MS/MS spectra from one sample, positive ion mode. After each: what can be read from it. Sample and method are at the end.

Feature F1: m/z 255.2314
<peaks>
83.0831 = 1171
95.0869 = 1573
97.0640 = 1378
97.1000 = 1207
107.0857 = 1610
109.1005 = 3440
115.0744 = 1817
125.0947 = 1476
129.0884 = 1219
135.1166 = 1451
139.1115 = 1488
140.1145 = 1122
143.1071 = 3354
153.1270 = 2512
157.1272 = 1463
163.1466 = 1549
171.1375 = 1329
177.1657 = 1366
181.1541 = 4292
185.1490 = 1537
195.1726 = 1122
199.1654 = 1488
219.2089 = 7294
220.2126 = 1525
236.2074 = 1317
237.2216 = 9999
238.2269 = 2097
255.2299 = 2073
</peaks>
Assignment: The ion is C16H31O2+. A better scan would help confirm this. Elutes at 361 s.

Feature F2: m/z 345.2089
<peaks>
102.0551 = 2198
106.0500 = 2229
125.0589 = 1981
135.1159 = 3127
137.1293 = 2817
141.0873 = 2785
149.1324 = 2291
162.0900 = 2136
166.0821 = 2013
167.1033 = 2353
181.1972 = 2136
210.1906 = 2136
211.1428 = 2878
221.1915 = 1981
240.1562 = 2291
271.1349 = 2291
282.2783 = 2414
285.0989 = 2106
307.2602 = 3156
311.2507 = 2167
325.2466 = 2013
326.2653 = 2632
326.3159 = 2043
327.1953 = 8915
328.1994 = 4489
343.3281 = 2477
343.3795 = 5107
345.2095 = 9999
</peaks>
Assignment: Small ions: 149.1324 C11H17+, 106.0500 C3H8NO3+, 102.0551 C4H8NO2+. Elutes at 361 s.

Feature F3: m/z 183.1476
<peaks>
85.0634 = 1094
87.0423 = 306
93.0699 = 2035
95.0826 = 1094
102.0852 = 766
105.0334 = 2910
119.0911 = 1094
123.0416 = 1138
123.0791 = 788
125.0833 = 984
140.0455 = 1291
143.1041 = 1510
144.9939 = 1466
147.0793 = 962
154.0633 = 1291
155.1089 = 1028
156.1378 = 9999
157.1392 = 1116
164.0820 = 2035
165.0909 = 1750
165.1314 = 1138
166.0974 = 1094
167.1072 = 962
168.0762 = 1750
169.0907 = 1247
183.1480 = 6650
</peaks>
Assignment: Small ions: 93.0699 C7H9+. Elutes at 361 s.

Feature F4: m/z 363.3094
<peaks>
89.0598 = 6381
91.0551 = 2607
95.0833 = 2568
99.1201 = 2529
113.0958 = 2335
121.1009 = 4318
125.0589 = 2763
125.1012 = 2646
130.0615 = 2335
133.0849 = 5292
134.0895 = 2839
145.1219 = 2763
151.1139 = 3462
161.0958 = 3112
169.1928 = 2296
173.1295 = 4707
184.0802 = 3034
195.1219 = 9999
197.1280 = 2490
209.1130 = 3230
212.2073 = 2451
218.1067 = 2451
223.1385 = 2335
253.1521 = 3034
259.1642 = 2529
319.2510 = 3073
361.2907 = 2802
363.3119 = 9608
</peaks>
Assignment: The ion is C20H43O5+. A better scan would help confirm this. Some main peaks are unassigned, so the spectrum may be mixed. Elutes at 362 s.

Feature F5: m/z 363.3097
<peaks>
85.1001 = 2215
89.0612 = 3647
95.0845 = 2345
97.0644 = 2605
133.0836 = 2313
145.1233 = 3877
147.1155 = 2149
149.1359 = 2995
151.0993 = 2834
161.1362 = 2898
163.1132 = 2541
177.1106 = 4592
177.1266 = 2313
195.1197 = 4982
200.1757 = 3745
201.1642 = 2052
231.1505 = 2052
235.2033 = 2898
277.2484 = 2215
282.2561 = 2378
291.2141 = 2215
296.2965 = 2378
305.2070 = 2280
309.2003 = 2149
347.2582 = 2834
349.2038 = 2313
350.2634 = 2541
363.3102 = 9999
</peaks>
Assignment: The ion is C20H43O5+. A better scan would help confirm this. Some main peaks are unassigned, so the spectrum may be mixed. Elutes at 364 s.

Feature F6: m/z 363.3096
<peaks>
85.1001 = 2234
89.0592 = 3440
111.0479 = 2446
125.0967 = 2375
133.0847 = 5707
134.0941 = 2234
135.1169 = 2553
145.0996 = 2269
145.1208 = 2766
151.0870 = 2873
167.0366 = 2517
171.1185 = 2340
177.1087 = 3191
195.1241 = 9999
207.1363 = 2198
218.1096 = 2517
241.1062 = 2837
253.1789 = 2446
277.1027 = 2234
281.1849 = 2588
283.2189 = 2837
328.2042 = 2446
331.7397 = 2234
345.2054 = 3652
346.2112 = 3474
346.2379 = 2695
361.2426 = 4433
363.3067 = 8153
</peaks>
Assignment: Small ions: 135.1169 C10H15+, 125.0967 C8H13O+, 89.0592 C4H9O2+. Elutes at 365 s.

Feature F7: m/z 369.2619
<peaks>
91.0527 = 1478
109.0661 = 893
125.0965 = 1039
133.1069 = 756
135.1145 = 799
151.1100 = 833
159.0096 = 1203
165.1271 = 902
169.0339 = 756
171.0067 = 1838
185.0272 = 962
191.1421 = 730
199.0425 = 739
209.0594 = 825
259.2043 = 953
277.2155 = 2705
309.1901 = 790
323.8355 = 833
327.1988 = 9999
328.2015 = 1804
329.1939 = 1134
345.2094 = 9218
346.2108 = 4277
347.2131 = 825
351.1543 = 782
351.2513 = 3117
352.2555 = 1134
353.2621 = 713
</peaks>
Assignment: Tentative composition C21H37O5+. A better scan would help confirm this. Some main peaks are unassigned, so the spectrum may be mixed. Elutes at 365 s.

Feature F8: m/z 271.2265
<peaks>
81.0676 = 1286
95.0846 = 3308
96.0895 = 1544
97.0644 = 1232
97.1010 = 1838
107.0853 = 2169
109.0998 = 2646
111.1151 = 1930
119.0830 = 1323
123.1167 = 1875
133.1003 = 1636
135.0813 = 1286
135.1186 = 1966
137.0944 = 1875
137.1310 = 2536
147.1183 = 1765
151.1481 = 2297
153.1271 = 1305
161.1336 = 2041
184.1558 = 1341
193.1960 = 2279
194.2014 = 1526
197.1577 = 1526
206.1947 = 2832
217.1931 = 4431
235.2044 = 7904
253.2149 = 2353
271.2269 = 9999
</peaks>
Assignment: The ion is C16H31O3+. A better scan would help confirm this. Elutes at 366 s.

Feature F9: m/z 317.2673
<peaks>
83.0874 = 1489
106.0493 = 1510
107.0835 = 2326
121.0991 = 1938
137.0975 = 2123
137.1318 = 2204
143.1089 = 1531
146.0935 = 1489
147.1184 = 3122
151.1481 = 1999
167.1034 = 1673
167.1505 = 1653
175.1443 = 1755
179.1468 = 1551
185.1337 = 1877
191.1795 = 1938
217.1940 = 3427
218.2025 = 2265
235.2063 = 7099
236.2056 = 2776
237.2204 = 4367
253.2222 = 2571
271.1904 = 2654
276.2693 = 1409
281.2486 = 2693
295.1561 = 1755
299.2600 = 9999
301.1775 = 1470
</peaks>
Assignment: Tentative composition C18H37O4+. A better scan would help confirm this. Some main peaks are unassigned, so the spectrum may be mixed. Elutes at 366 s.

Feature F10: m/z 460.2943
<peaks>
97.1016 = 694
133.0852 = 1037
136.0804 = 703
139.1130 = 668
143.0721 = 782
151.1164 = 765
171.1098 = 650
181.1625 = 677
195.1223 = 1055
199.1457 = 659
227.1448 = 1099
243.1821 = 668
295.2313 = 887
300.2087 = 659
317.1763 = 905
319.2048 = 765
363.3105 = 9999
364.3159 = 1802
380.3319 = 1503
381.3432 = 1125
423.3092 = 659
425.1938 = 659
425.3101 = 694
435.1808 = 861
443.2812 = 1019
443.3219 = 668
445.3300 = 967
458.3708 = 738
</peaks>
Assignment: Small ions: 97.1016 C7H13+. Elutes at 367 s.

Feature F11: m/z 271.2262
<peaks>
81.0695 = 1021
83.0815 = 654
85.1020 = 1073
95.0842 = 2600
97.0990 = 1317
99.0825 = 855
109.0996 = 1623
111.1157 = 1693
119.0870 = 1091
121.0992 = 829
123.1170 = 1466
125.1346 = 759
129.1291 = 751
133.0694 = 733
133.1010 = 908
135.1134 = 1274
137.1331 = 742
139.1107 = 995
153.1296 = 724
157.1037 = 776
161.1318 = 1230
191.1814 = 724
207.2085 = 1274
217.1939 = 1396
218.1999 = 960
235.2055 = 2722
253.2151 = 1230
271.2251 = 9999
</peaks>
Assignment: Tentative composition C16H31O3+. A better scan would help confirm this. Elutes at 368 s.

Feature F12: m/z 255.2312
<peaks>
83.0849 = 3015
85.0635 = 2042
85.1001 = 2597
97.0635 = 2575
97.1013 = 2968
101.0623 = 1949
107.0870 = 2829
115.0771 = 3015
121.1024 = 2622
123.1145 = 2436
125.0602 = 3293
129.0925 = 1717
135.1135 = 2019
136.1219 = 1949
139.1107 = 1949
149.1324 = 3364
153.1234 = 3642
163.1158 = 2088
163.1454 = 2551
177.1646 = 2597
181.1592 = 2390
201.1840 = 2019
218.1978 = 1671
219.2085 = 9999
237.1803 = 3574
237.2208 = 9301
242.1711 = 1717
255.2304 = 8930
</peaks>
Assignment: The ion is C16H31O2+. A better scan would help confirm this. Elutes at 368 s.

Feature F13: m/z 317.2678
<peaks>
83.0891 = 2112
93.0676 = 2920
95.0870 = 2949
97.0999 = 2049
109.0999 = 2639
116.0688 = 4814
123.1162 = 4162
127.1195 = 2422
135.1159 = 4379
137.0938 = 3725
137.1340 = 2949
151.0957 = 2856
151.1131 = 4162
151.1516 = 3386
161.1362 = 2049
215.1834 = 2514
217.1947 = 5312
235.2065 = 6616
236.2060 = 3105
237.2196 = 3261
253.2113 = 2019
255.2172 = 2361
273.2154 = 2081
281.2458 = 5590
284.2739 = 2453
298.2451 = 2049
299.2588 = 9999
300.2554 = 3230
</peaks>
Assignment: Tentative composition C18H37O4+. A better scan would help confirm this. Some main peaks are unassigned, so the spectrum may be mixed. Elutes at 368 s.

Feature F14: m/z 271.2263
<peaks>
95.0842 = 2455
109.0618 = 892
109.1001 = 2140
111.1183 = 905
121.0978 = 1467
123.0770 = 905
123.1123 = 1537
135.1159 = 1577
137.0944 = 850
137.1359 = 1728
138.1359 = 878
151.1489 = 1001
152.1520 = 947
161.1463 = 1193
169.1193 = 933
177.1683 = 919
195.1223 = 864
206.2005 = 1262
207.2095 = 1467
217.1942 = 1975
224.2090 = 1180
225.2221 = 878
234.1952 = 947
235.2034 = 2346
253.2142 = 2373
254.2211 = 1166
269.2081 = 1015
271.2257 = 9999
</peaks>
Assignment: Tentative composition C16H31O3+. Elutes at 370 s.

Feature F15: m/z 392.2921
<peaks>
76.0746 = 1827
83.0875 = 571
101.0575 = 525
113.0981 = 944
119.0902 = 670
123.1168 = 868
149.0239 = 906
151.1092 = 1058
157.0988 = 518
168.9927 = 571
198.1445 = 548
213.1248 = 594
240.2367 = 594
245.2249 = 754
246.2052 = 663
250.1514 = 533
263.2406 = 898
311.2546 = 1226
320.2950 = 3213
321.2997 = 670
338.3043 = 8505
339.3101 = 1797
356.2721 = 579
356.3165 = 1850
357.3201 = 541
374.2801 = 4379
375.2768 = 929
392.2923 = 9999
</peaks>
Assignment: Precursor loses H2O to 374.2801, HCl to 356.3165. Small ions: 123.1168 C9H15+. Elutes at 382 s.

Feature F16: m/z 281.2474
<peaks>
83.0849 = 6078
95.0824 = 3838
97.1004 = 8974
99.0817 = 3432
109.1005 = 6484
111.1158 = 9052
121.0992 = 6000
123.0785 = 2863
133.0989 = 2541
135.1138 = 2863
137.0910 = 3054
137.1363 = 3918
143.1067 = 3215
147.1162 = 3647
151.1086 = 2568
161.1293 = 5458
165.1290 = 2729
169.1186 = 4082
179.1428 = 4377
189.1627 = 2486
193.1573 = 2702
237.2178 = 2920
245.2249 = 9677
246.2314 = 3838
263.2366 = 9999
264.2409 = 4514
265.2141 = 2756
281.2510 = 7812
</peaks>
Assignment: Precursor loses H2O to 263.2366, 2 H2O to 245.2249. Small ions: 109.1005 C8H13+, 97.1004 C7H13+, 83.0849 C6H11+. Elutes at 382 s.

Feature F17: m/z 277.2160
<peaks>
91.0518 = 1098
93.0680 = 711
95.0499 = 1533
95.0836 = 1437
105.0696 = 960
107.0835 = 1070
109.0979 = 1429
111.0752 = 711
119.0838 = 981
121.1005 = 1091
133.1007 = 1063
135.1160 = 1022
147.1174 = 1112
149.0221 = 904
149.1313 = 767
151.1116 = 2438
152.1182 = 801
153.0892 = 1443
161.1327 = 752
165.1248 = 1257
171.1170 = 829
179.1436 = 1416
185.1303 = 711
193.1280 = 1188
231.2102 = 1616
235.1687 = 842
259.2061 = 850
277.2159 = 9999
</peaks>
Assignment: The ion is C18H29O2+. Elutes at 385 s.

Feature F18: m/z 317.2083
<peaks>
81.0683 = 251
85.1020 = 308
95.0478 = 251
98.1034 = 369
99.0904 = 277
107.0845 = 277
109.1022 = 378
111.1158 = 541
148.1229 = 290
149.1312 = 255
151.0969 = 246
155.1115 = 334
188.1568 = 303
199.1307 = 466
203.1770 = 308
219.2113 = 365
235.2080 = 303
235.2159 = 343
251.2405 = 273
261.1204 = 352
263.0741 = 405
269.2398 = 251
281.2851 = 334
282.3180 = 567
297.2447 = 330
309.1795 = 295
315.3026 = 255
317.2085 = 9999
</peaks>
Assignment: The ion is C18H30NaO3+. This ion alone may not settle the call. Elutes at 385 s.

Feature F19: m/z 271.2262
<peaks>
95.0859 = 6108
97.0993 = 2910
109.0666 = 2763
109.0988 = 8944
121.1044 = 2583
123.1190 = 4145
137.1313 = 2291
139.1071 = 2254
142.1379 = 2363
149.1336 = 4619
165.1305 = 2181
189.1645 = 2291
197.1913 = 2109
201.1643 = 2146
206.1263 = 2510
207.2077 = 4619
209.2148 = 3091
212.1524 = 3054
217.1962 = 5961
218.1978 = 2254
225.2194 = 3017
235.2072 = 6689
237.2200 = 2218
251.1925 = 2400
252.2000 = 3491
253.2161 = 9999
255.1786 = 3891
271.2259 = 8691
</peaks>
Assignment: Tentative composition C16H31O3+. Elutes at 385 s.

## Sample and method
Listed for the study as a whole: Homo sapiens, environmental samples
Instrument: maXis
Preparation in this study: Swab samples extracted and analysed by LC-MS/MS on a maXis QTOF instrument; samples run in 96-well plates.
Material: house floor surface
Project: Amazon skin and environmental samples
Repository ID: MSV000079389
